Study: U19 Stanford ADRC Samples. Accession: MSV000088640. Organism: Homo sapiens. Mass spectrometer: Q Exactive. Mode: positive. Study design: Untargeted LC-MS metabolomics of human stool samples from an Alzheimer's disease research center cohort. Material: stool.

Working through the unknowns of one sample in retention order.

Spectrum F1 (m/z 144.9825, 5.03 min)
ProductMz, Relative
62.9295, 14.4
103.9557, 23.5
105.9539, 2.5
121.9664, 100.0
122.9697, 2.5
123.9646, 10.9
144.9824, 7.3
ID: Reads as inorganic or metal-containing ion.

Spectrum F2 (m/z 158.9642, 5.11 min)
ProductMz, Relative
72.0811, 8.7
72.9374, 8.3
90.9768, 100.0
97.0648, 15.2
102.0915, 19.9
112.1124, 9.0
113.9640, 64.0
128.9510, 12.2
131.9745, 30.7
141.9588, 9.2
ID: Reads as inorganic or metal-containing ion.

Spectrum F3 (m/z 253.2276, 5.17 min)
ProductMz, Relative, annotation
69.0703, 10.8, C5H9+
73.0399, 11.5, C2H5N2O+
83.0857, 7.0, C6H11+
95.0856, 5.6, C7H11+
154.1592, 29.1, C10H20N+
155.1180, 6.3, C8H15N2O+
197.1653, 6.7, C11H21N2O+
210.2220, 76.2, C14H28N+
211.2253, 9.8, 
253.2276, 100.0, C15H29N2O+ (precursor)
ID: Best ion formula, uncertain: C15H29N2O+.

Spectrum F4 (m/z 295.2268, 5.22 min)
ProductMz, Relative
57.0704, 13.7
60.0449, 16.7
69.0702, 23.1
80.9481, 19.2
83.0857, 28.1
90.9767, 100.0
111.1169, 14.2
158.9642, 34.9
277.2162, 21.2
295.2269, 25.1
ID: Likely formula C18H30O3 ([M+H]+, ion C18H31O3+). Some main peaks are unassigned, so the spectrum may be mixed.

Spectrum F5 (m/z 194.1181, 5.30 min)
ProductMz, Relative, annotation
58.0656, 17.0, C3H8N+
89.0598, 18.3, 
107.0856, 4.5, C8H11+
113.9639, 5.8, 
130.0172, 9.4, 
133.0861, 5.3, 
135.0443, 42.8, C8H7O2+
135.1172, 25.6, C10H15+
136.0479, 4.6, 
194.1181, 100.0, C11H16NO2+ (precursor)
ID: Best ion formula, uncertain: C11H16NO2+.
Ranked candidates: 0.30 (3-carboxyphenyl)methyl-trimethylazanium, C[N+](C)(C)Cc1cccc(C(=O)O)c1 as [M]+; 0.17 (4-carboxyphenyl)methyl-trimethylazanium, C[N+](C)(C)Cc1ccc(C(=O)O)cc1 as [M]+; 0.07 1,3-Benzodioxolylbutanamine, CCC(N)Cc1ccc2c(c1)OCO2 as [M+H]+; 0.46 something else

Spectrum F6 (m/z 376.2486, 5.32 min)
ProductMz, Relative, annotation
149.0965, 10.0, C10H13O+
205.1225, 18.2, C13H17O2+
245.1538, 9.6, C16H21O2+
257.1538, 8.0, C17H21O2+
267.1748, 6.7, C19H23O+
285.1850, 5.4, C19H25O2+
299.2007, 86.0, C20H27O2+
300.2050, 17.7, 
345.2061, 100.0, C21H29O4+
346.2099, 25.7, 
ID: Best ion formula, uncertain: C22H34NO4+.

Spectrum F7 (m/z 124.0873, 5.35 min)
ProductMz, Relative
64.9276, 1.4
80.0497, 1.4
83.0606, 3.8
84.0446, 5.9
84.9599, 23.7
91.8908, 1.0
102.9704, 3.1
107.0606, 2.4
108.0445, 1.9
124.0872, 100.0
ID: Best ion formula, uncertain: C6H10N3+. The call may need more than this one scan.

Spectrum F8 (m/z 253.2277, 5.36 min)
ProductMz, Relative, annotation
57.0705, 12.9, C4H9+
69.0702, 34.8, C5H9+
83.0858, 22.7, C6H11+
87.0443, 18.4, 
97.1015, 19.4, C7H13+
111.1172, 13.1, C8H15+
169.1342, 19.0, C9H17N2O+
210.2222, 21.0, C14H28N+
212.2380, 17.8, 
253.2274, 100.0, C15H29N2O+ (precursor)
ID: Best ion formula, uncertain: C15H29N2O+.
